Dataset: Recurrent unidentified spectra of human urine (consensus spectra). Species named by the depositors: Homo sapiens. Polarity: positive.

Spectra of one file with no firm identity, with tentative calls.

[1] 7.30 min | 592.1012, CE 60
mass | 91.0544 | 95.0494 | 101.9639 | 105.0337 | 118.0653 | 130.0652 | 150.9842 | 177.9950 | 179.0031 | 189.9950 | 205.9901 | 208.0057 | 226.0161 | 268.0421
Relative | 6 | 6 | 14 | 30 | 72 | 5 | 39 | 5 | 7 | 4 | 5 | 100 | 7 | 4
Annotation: Fragments with one fitting formula: 118.0653 C8H8N+, 95.0494 C6H7O+, 91.0544 C7H7+.

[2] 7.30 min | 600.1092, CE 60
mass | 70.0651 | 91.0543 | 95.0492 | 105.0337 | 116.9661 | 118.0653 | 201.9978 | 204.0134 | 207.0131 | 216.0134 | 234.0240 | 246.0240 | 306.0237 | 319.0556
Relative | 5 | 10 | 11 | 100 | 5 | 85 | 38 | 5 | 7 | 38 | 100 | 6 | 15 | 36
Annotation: Fragments with one fitting formula: 118.0653 C8H8N+, 95.0492 C6H7O+, 91.0543 C7H7+.

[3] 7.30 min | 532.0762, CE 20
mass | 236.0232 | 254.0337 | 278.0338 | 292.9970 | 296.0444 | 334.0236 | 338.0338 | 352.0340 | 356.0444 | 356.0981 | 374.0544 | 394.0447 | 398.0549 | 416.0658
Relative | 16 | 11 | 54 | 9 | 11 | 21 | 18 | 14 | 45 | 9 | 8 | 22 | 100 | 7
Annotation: Losses from the precursor: C6H8O6 to 356.0444. Tentative formulas, best first: C20H22NO14S+ (94% of fragment height). Under C20H22NO14S+: fragment formulas: 416.0658 C16H18NO10S+, 398.0549 C16H16NO9S+, 394.0447 C13H16NO11S+, 374.0544 C14H16NO9S+, 356.0981 C15H18NO9+, 356.0444 C14H14NO8S+, 352.0340 C11H14NO10S+, 338.0338 C14H12NO7S+, 334.0236 C11H12NO9S+, 296.0444 C9H14NO8S+, 292.9970 C9H9O9S+, 278.0338 C9H12NO7S+, 254.0337 C7H12NO7S+, 236.0232 C7H10NO6S+.

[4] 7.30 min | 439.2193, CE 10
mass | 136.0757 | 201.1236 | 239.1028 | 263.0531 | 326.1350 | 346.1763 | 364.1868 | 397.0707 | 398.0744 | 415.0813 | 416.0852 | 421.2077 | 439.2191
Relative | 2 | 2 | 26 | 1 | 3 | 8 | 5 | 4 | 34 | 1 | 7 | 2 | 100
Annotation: Likely formula C20H30N4O7 ([M+H]+, ion C20H31N4O7+).

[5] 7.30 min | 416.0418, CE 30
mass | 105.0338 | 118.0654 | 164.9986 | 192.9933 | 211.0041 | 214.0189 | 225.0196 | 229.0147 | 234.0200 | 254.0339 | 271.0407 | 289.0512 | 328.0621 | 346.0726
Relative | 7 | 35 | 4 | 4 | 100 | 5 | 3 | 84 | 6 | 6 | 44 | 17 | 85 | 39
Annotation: Fragments with one fitting formula: 118.0654 C8H8N+. Tentative formulas, best first: C16H16Cl2N3O6+ (92% of fragment height).

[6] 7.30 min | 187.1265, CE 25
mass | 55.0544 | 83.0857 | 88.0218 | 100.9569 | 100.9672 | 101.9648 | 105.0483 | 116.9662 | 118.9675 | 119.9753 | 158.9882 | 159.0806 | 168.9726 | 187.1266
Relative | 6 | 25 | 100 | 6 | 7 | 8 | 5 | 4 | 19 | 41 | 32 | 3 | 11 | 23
assignment | C4H7+ | C6H11+ | C3H6NS+ | - | - | - | C3H9N2S+ | - | - | - | - | - | - | precursor
Annotation: [M+H]+ of C9H18N2S; best candidate, uncertain: 3-cyclohexyl-1,1-dimethylthiourea, CN(C)C(=S)NC1CCCCC1. Confidence 0.70.
Candidates for C9H18N2S [M+H]+, with the chance of each: 3-cyclohexyl-1,1-dimethylthiourea, CN(C)C(=S)NC1CCCCC1 0.70 | other 0.30

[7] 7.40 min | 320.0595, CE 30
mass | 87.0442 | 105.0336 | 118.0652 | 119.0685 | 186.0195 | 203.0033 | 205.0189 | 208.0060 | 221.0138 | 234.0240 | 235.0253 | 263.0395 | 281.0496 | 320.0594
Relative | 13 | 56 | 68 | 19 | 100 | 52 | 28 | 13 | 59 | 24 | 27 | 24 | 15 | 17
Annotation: Fragments with one fitting formula: 118.0652 C8H8N+, 87.0442 C4H7O2+.

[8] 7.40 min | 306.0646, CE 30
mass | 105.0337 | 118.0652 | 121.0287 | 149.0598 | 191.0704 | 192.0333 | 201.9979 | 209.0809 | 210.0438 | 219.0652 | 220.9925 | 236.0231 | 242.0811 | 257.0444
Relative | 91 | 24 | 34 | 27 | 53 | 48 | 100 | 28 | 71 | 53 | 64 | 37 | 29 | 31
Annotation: Fragments with one fitting formula: 118.0652 C8H8N+.

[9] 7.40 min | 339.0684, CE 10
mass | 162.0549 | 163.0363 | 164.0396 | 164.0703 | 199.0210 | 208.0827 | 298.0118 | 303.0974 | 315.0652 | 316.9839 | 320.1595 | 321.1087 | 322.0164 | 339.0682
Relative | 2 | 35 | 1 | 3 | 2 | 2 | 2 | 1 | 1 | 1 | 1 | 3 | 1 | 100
assignment | - | C7H8NaO3+ | - | - | C6H8NaO6+ | - | - | - | - | - | - | - | - | precursor
Annotation: Likely formula C13H16O9 ([M+Na]+, ion C13H16NaO9+). Confidence 0.78.
Candidates for C13H16O9 [M+Na]+, with the chance of each: COc1cccc(OC2OC(C(=O)O)C(O)C(O)C2O)c1O 0.11 | other 0.89

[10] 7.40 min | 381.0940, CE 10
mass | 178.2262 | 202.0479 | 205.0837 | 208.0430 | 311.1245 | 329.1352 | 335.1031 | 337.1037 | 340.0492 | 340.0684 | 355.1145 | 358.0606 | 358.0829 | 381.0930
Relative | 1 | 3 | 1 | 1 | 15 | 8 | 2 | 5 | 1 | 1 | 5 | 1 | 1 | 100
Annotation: Tentative composition C19H18NaO7+. This ion alone may not settle the call.

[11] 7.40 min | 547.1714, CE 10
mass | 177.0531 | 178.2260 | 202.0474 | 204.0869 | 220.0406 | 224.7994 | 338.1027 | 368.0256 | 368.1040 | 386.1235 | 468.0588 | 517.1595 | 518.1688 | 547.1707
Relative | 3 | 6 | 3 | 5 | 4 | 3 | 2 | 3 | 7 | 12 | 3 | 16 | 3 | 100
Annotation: Tentative formulas, best first: C21H31N4O11S+ (66% of fragment height).

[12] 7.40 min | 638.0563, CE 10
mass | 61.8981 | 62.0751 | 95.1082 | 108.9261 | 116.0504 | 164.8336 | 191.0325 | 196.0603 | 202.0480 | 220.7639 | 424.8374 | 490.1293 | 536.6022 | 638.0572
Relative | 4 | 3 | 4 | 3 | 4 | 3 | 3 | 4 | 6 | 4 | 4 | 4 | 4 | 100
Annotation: Likely inorganic or metal-containing ion. This scan alone may not settle the call. Confidence 0.78.

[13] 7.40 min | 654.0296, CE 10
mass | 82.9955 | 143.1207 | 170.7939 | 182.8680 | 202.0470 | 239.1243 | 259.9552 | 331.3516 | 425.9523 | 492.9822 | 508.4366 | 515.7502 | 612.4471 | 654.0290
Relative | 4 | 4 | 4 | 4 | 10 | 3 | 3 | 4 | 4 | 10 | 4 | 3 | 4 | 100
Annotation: Likely inorganic or metal-containing ion. This scan alone may not settle the call. Confidence 0.78.

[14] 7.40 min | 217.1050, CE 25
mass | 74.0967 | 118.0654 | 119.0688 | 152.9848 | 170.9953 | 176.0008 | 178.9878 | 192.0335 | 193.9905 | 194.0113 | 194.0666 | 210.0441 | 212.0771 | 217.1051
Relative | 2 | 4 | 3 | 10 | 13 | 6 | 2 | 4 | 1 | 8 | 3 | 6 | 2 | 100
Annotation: Fragments with one fitting formula: 118.0654 C8H8N+, 74.0967 C4H12N+.

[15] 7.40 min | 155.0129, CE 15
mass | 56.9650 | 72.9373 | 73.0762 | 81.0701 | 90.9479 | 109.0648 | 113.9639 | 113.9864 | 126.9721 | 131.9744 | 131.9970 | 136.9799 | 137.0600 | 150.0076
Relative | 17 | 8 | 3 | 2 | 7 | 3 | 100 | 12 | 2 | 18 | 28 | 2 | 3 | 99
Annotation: Likely inorganic or metal-containing ion. Confidence 0.80.

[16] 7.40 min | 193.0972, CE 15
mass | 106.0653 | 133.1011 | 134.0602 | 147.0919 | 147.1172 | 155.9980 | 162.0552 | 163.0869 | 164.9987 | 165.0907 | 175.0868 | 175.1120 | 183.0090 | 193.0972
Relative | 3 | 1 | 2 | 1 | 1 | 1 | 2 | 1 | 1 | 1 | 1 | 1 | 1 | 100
assignment | C7H8N+ | - | C8H8NO+ | C9H11N2+ | - | - | C9H8NO2+ | C9H11N2O+ | - | - | C10H11N2O+ | - | - | precursor
Annotation: Likely formula C10H12N2O2 ([M+H]+, ion C10H13N2O2+). Confidence 0.72.
Candidates for C10H12N2O2 [M+H]+, with the chance of each: Oxoamide, CNC(=O)CCC(=O)c1cccnc1 0.17 | 5'-hydroxycotinine, CN1C(=O)CCC1(O)c1cccnc1 0.06 | other 0.77

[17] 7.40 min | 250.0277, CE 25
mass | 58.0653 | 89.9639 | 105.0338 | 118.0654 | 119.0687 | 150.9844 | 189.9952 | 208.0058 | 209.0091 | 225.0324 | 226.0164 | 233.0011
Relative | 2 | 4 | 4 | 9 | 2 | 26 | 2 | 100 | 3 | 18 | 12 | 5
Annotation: Reads as iron adduct ion (FeC9H12N3O2+). Confidence 0.64.

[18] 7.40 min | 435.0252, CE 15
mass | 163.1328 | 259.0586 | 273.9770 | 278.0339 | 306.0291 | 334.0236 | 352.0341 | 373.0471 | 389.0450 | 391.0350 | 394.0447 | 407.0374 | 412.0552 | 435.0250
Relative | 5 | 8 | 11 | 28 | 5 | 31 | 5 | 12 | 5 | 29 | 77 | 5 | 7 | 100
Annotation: Losses from the precursor: CO2 to 391.0350. Fragments with one fitting formula: 163.1328 C8H19O3+.

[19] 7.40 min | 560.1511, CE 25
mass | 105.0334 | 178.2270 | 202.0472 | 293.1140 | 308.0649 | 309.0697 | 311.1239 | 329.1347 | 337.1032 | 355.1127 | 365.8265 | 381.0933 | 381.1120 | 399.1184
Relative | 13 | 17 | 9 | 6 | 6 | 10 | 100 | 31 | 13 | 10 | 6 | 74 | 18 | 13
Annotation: Fragments with one fitting formula: 105.0334 C7H5O+. Tentative formulas, best first: C25H26N3O12+ (71% of fragment height).

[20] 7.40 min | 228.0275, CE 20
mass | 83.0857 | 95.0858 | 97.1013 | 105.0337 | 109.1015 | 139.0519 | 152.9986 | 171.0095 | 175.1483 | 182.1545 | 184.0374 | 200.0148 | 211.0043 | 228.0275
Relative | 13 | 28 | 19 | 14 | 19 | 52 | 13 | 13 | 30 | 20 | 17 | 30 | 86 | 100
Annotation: Losses from the precursor: CO2 to 184.0374.

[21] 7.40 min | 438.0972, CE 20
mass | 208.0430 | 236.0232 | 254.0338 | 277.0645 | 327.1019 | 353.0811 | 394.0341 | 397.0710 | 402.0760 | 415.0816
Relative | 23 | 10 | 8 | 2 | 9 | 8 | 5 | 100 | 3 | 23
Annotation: Tentative formulas, best first: C18H20N3O8S+ (87% of fragment height). The first would be C18H19N3O8S as [M+H]+. Under C18H20N3O8S+: fragment formulas: 397.0710 C16H17N2O8S+, 394.0341 C15H12N3O8S+, 353.0811 C15H17N2O6S+, 254.0338 C7H12NO7S+, 236.0232 C7H10NO6S+, 208.0430 C10H10NO2S+.

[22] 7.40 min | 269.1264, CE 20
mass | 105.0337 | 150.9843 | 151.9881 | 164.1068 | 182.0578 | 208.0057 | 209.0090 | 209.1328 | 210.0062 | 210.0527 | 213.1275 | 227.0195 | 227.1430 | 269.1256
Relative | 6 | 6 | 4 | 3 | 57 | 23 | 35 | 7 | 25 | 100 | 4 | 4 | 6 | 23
assignment | C7H5O+ | - | - | - | C10H9NNaO+ | - | - | - | - | C11H9NNaO2+ | - | - | - | precursor
Annotation: Tentative composition C14H18N2NaO2+. Confidence 0.66.

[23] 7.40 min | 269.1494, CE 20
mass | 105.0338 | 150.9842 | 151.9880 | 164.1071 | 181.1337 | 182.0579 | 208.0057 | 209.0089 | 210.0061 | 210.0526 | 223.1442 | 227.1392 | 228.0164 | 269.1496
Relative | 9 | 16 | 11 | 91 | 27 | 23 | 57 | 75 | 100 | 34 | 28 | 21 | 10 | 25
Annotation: Likely formula C13H20N2O4 ([M+H]+, ion C13H21N2O4+). Much of the strong signal is not assigned to this ion.

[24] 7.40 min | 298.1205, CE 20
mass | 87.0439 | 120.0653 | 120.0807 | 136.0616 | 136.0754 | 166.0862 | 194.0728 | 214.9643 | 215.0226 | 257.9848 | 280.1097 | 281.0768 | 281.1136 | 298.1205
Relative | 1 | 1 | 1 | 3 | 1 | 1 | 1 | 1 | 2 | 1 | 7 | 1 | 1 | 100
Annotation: Losses from the precursor: H2O to 280.1097. Fragments with one fitting formula: 120.0807 C8H10N+, 120.0653 C4H10NO3+, 87.0439 C4H7O2+.

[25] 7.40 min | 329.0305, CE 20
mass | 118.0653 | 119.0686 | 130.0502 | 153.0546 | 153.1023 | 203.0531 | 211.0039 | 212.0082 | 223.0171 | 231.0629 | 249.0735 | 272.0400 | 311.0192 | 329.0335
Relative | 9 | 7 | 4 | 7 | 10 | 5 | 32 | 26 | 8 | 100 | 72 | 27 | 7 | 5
assignment | - | - | - | C8H9O3+ | - | - | C7H8NaO4S+ | - | - | C11H12NaO4+ | C11H14NaO5+ | - | C11H12NaO7S+ | precursor
Annotation: Tentative composition C11H14NaO8S+. Confidence 0.72.

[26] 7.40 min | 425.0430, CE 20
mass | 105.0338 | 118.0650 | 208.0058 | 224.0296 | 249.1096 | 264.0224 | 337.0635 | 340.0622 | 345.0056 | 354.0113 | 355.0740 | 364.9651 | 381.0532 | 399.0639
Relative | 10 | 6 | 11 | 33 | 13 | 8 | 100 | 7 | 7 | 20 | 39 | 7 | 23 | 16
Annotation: Losses from the precursor: CO2 to 381.0532. Fragments with one fitting formula: 118.0650 C8H8N+.

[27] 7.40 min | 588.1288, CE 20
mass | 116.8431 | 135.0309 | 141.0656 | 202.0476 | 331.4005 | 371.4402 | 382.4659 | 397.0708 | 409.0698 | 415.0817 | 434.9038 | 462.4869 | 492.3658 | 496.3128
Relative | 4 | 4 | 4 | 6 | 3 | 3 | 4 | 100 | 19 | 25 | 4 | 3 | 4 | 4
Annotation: Tentative formulas, best first: C20H27N3NaO16+ (58% of fragment height).

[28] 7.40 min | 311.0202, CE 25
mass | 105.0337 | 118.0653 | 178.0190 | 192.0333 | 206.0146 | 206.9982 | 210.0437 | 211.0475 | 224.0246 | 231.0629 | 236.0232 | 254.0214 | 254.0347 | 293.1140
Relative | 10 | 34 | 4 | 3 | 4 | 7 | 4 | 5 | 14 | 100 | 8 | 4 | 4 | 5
assignment | C7H5O+ | - | - | - | - | - | - | - | - | C11H12NaO4+ | - | - | - | -
Annotation: Tentative composition C11H12NaO7S+. This ion alone may not settle the call. Confidence 0.71.

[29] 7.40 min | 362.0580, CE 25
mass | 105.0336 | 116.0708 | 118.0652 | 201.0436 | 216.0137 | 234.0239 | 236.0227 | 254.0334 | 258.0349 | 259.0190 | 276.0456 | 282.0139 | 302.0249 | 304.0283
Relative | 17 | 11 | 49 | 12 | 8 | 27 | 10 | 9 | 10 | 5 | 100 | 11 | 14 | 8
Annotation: Fragments with one fitting formula: 118.0652 C8H8N+, 116.0708 C5H10NO2+.
